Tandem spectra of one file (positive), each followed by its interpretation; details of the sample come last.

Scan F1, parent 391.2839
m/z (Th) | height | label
81.070 | 27.39 | C6H9+
95.085 | 32.42 | C7H11+
105.070 | 26.42 | C8H9+
107.086 | 35.11 | C8H11+
121.101 | 26.32 | C9H13+
145.101 | 25.32 | C11H13+
147.117 | 26.64 | C11H15+
309.257 | 35.96 | C23H33+ (CH6O4 lost)
337.251 | 38.16 | C24H33O+ (3 H2O lost)
355.263 | 100.00 | C24H35O2+ (2 H2O lost)
Call: Ion C24H39O4+, likely [M+H]+ of C24H38O4; structure open. Class: Steroids and steroid derivatives. Retention time: 4.3 min.
Structure candidates for C24H38O4 [M+H]+, most likely first: Apocholic acid, CC(CCC(=O)O)C1CCC2=C3CCC4CC(O)CCC4(C)C3CC(O)C21C (30%); CC(CCC(=O)O)C1CCC2C3CCC4CCCCC4(C)C3C(=O)C(O)C12C (8%); 3beta-Hydroxy-11-oxo-5beta-cholan-24-oic Acid, CC(CCC(=O)O)C1CCC2C3CCC4CC(O)CCC4(C)C3C(=O)CC12C (6%); 3a,7k-chenodeoxy-cholic-acid, CC(CCC(=O)O)C1CCC2C3C(=O)CC4CC(O)CCC4(C)C3CCC12C (4%); something else (52%)

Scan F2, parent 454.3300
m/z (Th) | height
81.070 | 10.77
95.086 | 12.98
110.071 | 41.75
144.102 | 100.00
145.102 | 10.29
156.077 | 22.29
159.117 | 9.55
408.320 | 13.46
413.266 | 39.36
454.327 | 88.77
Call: Fragments with one fitting formula: 159.117 C12H15+, 145.102 C11H13+, 144.102 C7H14NO2+, 110.071 C5H8N3+, 95.086 C7H11+, 81.070 C6H9+. Retention time: 4.3 min.

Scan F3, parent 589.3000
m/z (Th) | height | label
299.139 | 14.61 | C17H19N2O3+
333.183 | 27.78 | C21H23N3O+•
346.191 | 52.05 | C22H24N3O+
348.206 | 41.28 | C22H26N3O+
392.197 | 18.05 | C23H26N3O3+
406.211 | 25.81 | C24H28N3O3+
421.235 | 18.90 | 
464.218 | 100.00 | C26H30N3O5+
465.225 | 56.98 | 
589.301 | 22.36 | C33H41N4O6+ precursor
Call: Ion C33H41N4O6+, likely [M+H]+ of C33H40N4O6; structure open. Retention time: 4.3 min.
Structure candidates for C33H40N4O6 [M+H]+, most likely first: CC=C1C(=CC2=NC(=Cc3[nH]c(CC4NC(=O)C(CC)=C4C)c(C)c3CCC(=O)O)C(CCC(=O)O)=C2C)NC(=O)C1C (in silico) (10%); something else (90%)

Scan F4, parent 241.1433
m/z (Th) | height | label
95.086 | 45.12 | C7H11+
107.049 | 44.67 | C7H7O+
107.086 | 41.18 | C8H11+
111.044 | 59.09 | C6H7O2+
131.086 | 47.65 | C10H11+
143.086 | 65.18 | C11H11+ (C2H10O4 lost)
157.102 | 55.15 | 
171.118 | 58.47 | 
185.133 | 100.00 | 
199.148 | 68.15 | 
Call: Ion C13H21O4+, likely [M+H]+ of C13H20O4; structure open. A better scan would help confirm this. Retention time: 4.3 min.

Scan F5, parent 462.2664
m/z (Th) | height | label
126.022 | 100.00 | C2H8NO3S+
159.117 | 16.89 | C12H15+
199.148 | 24.12 | C15H19+
208.064 | 26.10 | C7H14NO4S+
209.132 | 41.82 | C16H17+
213.164 | 20.52 | C16H21+
227.143 | 34.64 | C16H19O+
319.242 | 48.27 | C24H31+
337.252 | 95.75 | C24H33O+
462.265 | 76.76 | C26H40NO4S+ precursor
Call: Ion formula probably C26H40NO4S+. Retention time: 4.3 min.

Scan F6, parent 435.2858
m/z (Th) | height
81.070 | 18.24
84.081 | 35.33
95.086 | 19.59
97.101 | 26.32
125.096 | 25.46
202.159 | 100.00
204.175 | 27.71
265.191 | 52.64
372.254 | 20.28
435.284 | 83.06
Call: Formula candidates: C24H39N2O5+ 0.68. If right, neutral C24H38N2O5, [M+H]+. Under C24H39N2O5+: main product ions: 372.254 C23H34NO3+, 265.191 C15H25N2O2+, 204.175 C14H22N+, 202.159 C14H20N+, 125.096 C8H13O+, 97.101 C7H13+, 95.086 C7H11+, 84.081 C5H10N+, 81.070 C6H9+. Retention time: 4.4 min.

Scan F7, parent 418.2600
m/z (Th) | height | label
81.070 | 15.09 | C6H9+
84.081 | 6.21 | C5H10N+
93.070 | 7.26 | C7H9+
95.086 | 12.89 | C7H11+
109.101 | 5.51 | C8H13+
123.055 | 35.01 | 
124.039 | 100.00 | C6H6NO2+
145.101 | 6.56 | C11H13+
167.071 | 8.14 | C9H11O3+
400.251 | 5.77 | C21H38NO4S+ (H2O lost)
Call: Ion C21H40NO5S+, likely [M+H]+ of C21H39NO5S; structure open. A better scan would help confirm this. Retention time: 4.4 min.

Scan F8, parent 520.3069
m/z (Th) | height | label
81.070 | 15.59 | C6H9+
126.022 | 35.52 | C2H8NO3S+
130.086 | 14.29 | C6H12NO2+
148.003 | 100.00 | 
348.215 | 13.46 | 
377.284 | 12.94 | C22H42NaOS+
395.254 | 16.53 | 
456.308 | 16.63 | C26H43NNaO4+ (CH4OS lost)
484.250 | 13.43 | 
520.305 | 77.15 | C27H47NNaO5S+ precursor
Call: Ion C27H47NNaO5S+, likely [M+Na]+ of C27H47NO5S; structure open. A better scan would help confirm this. Retention time: 4.4 min.
Structure candidates for C27H47NO5S [M+Na]+, most likely first: CC(CCC(=O)NCCS(=O)(=O)O)C1CCC2C1(C)CCC1C3(C)CCCCC3CC(O)C12C (8%); COC1CCC2(C)C(CCC3C2CCC2(C)C(C(C)CCC(=O)NCCS(=O)(=O)O)CCC32)C1 (in silico) (6%); CC1CCC2(C)C(C1)CC(O)C1C2CCC2(C)C(C(C)CCC(=O)NCCS(=O)(=O)O)CCC12 (4%); CC(CCCC(=O)NCCS(=O)(=O)O)C1CCC2C3CCC4CC(O)CCC4(C)C3CCC12C (in silico) (4%); CC(CCC(=O)NCCS(=O)(=O)O)C1CCC2C3CC(C)C4CC(O)CCC4(C)C3CCC12C (4%); something else (74%)

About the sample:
Species: Mus musculus
MS platform: Q Exactive
Material: stool
Method: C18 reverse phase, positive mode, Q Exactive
Time: necropsy
Extract: methanol-water (1:1)
Sleep: ad libitum
Latitude and longitude as deposited: 42.06 N, 87.67 W
Strain: C57BL/6N
Treatment: BBS (control)
Study: ONR Primary - Stool
Tags: sleep, GNPS, ONR, Stool, Metabolomics
